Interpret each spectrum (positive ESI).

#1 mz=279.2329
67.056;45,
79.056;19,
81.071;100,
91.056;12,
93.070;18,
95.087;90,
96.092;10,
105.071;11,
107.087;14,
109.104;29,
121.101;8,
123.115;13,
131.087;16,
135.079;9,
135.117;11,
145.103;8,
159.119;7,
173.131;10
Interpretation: Likely the lipid FA 18:3 (C18H30O2, [M+H]+). Estimated probability 0.80. Observed at 387 s.
Peak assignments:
- m/z 67.056 C5H7+
- m/z 79.056 C6H7+
- m/z 81.071 C6H9+
- m/z 91.056 C7H7+
- m/z 93.070 C7H9+
- m/z 95.087 C7H11+
- m/z 105.071 C8H9+
- m/z 107.087 C8H11+
- m/z 109.104 C8H13+
- m/z 121.101 C9H13+
- m/z 131.087 C10H11+
- m/z 135.117 C10H15+
- m/z 145.103 C11H13+

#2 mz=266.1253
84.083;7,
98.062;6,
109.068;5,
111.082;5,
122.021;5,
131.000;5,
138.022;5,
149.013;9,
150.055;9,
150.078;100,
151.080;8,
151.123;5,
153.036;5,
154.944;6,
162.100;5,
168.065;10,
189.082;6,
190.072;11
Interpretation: Ion C11H16N5O3+, likely [M+H]+ of C11H15N5O3; structure open. Likely class: Purine nucleosides. A better scan would help confirm this. Estimated probability 0.91. Observed at 42 s.
Peak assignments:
- m/z 84.083 C5H10N+
- m/z 98.062 C5H8NO+
- m/z 111.082 C7H11O+
- m/z 150.055 C8H8NO2+
- m/z 150.078 C6H8N5+
- m/z 151.123 C9H15N2+
- m/z 190.072 C8H8N5O+

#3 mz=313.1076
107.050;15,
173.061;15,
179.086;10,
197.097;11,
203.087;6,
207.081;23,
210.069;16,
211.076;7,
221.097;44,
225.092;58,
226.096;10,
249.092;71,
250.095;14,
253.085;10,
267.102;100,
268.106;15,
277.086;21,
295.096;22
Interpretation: Ion C18H17O5+, likely [M+H]+ of C18H16O5; structure open. Estimated probability 0.90. Observed at 225 s.
Peak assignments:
- m/z 107.050 C7H7O+
- m/z 173.061 C11H9O2+
- m/z 179.086 C14H11+
- m/z 197.097 C14H13O+
- m/z 203.087 C16H11+
- m/z 207.081 C15H11O+
- m/z 211.076 C14H11O2+
- m/z 221.097 C16H13O+
- m/z 225.092 C15H13O2+
- m/z 249.092 C17H13O2+
- m/z 267.102 C17H15O3+
- m/z 277.086 C18H13O3+
- m/z 295.096 C18H15O4+

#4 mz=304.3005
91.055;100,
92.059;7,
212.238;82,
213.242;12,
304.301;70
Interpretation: [M]+ of C21H38N; probably Benzododecinium, CCCCCCCCCCCC[N+](C)(C)Cc1ccccc1 or a near isomer. Likely class: Benzene and substituted derivatives. A better scan would help confirm this. Estimated probability 0.89. Observed at 381 s.
Peak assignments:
- m/z 91.055 C7H7+
- m/z 212.238 C14H30N+
- m/z 304.301 precursor
Possible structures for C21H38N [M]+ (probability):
- Benzododecinium, CCCCCCCCCCCC[N+](C)(C)Cc1ccccc1 0.89
- something else 0.11

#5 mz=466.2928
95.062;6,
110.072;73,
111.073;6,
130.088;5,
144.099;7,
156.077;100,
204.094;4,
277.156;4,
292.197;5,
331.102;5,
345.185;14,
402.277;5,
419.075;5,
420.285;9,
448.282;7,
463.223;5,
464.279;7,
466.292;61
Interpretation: Ion formula probably C24H40N3O6+. Estimated probability 0.62. Observed at 229 s.
Peak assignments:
- m/z 95.062 C5H7N2+
- m/z 110.072 C5H8N3+
- m/z 130.088 C6H12NO2+
- m/z 156.077 C6H10N3O2+
- m/z 277.156 C15H21N2O3+
- m/z 402.277 C23H36N3O3+
- m/z 420.285 C23H38N3O4+
- m/z 448.282 C24H38N3O5+
- m/z 466.292 precursor

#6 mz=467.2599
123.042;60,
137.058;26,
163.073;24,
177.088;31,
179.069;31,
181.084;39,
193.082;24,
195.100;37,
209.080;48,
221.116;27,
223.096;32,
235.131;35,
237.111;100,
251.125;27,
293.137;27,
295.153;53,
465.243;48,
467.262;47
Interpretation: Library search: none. Formula: undetermined. Observed at 722 s.

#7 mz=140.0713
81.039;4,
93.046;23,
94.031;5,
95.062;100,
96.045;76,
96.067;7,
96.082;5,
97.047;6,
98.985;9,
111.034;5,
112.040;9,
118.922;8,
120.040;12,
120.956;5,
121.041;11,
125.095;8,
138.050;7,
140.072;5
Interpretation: Ion C7H10NO2+, likely [M+H]+ of C7H9NO2; structure open. Some main peaks are unassigned, so the spectrum may be mixed. Observed at 16 s.

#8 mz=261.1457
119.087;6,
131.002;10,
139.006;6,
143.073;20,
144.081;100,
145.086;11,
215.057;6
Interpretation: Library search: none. Formula candidates: C11H21N2O5+ 0.44. Observed at 312 s.

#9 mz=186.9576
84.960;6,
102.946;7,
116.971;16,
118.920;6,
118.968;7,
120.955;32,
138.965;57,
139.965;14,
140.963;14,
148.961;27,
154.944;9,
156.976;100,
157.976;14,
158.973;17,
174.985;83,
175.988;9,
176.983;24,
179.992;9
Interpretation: Likely inorganic or metal-containing ion. Estimated probability 0.80. Observed at 13 s.

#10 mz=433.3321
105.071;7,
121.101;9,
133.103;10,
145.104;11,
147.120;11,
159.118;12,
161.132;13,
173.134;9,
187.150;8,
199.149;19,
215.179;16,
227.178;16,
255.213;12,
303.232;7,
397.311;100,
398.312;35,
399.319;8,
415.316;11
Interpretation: [M+H-H2O]+ of C27H46O5; probably trihydroxycholestanoic acid, CC(CCCC(C)C1CCC2C3C(O)CC4CC(O)CCC4(C)C3CC(O)C12C)C(=O)O or a near isomer. Likely class: Steroids and steroid derivatives. Estimated probability 0.83. Observed at 393 s.
Peak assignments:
- m/z 105.071 C8H9+
- m/z 121.101 C9H13+
- m/z 133.103 C10H13+
- m/z 145.104 C11H13+
- m/z 159.118 C12H15+
- m/z 161.132 C12H17+
- m/z 173.134 C13H17+
- m/z 187.150 C14H19+
- m/z 199.149 C15H19+
- m/z 215.179 C16H23+
- m/z 255.213 C19H27+
- m/z 303.232 C20H31O2+
- m/z 397.311 C27H41O2+
Possible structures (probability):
- trihydroxycholestanoic acid, CC(CCCC(C)C1CCC2C3C(O)CC4CC(O)CCC4(C)C3CC(O)C12C)C(=O)O as [M+H-H2O]+ 0.13
- 3beta,7alpha-Dihydroxy-5-cholestenoate, CC(CCCC(C)C1CCC2C3C(O)C=C4CC(O)CCC4(C)C3CCC12C)C(=O)O as [M+H]+ 0.04
- 3beta,4beta-dihydroxycholest-5-en-26-oate, CC(CCCC(C)C1CCC2C3CC=C4C(O)C(O)CCC4(C)C3CCC12C)C(=O)O as [M+H]+ 0.04
- something else 0.79

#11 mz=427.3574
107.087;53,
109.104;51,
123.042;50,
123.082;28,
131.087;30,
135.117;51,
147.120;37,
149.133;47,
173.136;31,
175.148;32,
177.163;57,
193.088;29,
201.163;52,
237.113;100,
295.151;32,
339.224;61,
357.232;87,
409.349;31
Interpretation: Ion formula probably C29H47O2+. Some main peaks are unassigned, so the spectrum may be mixed. Observed at 429 s.

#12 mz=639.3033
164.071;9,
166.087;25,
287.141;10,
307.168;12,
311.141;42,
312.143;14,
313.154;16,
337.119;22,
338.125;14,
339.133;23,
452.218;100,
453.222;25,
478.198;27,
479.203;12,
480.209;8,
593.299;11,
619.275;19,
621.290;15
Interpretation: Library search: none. Formula candidates: C27H47N2O15+ 0.25. Losses from the precursor: CH2O2 to 593.299. Observed at 211 s.

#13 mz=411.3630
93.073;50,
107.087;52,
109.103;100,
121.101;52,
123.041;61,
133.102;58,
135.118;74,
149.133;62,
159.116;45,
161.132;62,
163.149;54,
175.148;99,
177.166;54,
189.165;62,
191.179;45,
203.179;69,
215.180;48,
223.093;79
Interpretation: Ion formula probably C29H47O+. Estimated probability 0.55. Observed at 481 s.
Peak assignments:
- m/z 107.087 C8H11+
- m/z 109.103 C8H13+
- m/z 121.101 C9H13+
- m/z 133.102 C10H13+
- m/z 135.118 C10H15+
- m/z 149.133 C11H17+
- m/z 159.116 C12H15+
- m/z 163.149 C12H19+
- m/z 175.148 C13H19+
- m/z 177.166 C13H21+
- m/z 189.165 C14H21+
- m/z 191.179 C14H23+
- m/z 203.179 C15H23+
- m/z 215.180 C16H23+

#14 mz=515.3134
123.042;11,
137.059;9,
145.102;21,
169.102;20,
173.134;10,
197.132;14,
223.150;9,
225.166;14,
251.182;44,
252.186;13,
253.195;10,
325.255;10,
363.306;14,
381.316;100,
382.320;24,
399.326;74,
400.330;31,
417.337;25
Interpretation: Ion formula probably C27H48O7P+. Observed at 302 s.

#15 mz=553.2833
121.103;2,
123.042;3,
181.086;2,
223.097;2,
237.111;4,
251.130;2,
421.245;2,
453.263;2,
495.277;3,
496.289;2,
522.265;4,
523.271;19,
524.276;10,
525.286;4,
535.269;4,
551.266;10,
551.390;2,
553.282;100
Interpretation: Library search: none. Formula: undetermined. Losses from the precursor: CH2O to 523.271. Small ions: 121.103 C9H13+. Observed at 407 s.

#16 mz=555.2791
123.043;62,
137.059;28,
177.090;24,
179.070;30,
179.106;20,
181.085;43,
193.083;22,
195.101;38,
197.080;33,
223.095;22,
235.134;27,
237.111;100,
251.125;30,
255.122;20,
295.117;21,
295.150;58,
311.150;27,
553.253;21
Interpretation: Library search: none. Formula candidates: C26H44NaO11+ 0.10. Observed at 642 s.

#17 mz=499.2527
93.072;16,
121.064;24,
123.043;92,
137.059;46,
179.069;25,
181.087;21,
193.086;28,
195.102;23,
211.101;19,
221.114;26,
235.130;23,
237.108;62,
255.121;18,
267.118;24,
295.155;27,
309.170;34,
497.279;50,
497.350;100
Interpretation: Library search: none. Formula: undetermined. Small ions: 93.072 C7H9+. Observed at 481 s.

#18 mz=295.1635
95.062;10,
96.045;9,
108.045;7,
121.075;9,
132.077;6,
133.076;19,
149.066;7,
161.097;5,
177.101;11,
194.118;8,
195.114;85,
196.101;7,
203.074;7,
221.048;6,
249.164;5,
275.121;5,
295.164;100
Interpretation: Ion formula probably C15H23N2O4+. Estimated probability 0.61. Observed at 153 s.
Peak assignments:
- m/z 95.062 C5H7N2+
- m/z 96.045 C5H6NO+
- m/z 108.045 C6H6NO+
- m/z 133.076 C8H9N2+
- m/z 161.097 C11H13O+
- m/z 194.118 C11H16NO2+
- m/z 195.114 C10H15N2O2+
- m/z 249.164 C14H21N2O2+
- m/z 295.164 precursor

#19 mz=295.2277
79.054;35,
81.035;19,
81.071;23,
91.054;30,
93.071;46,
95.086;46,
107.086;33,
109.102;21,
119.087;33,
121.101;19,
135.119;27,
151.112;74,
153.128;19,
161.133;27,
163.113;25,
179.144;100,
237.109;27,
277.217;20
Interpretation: Ion C18H31O3+, likely [M+H]+ of C18H30O3; structure open. Estimated probability 0.80. Observed at 396 s.
Peak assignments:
- m/z 79.054 C6H7+
- m/z 81.035 C5H5O+
- m/z 81.071 C6H9+
- m/z 91.054 C7H7+
- m/z 93.071 C7H9+
- m/z 95.086 C7H11+
- m/z 107.086 C8H11+
- m/z 109.102 C8H13+
- m/z 119.087 C9H11+
- m/z 121.101 C9H13+
- m/z 135.119 C10H15+
- m/z 151.112 C10H15O+
- m/z 153.128 C10H17O+
- m/z 161.133 C12H17+
- m/z 163.113 C11H15O+
- m/z 179.144 C12H19O+
- m/z 277.217 C18H29O2+

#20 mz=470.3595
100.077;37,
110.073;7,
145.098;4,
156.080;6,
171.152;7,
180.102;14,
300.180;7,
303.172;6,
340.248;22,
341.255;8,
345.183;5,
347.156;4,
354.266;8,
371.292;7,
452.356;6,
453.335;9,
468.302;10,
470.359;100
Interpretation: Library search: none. Formula candidates: C25H48N3O5+ 0.59. Under C25H48N3O5+: fragment formulas: 453.335 C25H45N2O5+, 452.356 C25H46N3O4+, 371.292 C20H39N2O4+, 354.266 C20H36NO4+, 340.248 C19H34NO4+, 300.180 C15H26NO5+, 180.102 C10H14NO2+, 171.152 C9H19N2O+, 145.098 C6H13N2O2+, 110.073 C5H8N3+, 100.077 C5H10NO+. Losses from the precursor: NH3 to 453.335. Observed at 245 s.

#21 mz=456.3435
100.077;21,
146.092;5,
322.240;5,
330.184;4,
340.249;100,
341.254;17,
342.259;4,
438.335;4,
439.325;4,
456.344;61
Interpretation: Ion formula probably C24H46N3O5+. Estimated probability 0.88. Observed at 243 s.
Peak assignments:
- m/z 100.077 C5H10NO+
- m/z 146.092 C5H12N3O2+
- m/z 322.240 C19H32NO3+
- m/z 340.249 C19H34NO4+
- m/z 438.335 C24H44N3O4+
- m/z 439.325 C24H43N2O5+
- m/z 456.344 precursor

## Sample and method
Species: Rhinoceros unicornis
Instrument: maXis
Preparation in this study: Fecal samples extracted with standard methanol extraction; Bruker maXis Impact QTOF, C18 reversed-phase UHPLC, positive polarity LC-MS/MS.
Study design: Fecal extracts from rhinoceros were analysed by LC-MS/MS before and after fecal microbiota transplant (FMT).
Method: maXis C18 UHPLC positive
Material: feces
Extract: methanol
Study: SD Zoo - Rhino FMT - Maxis
Accession: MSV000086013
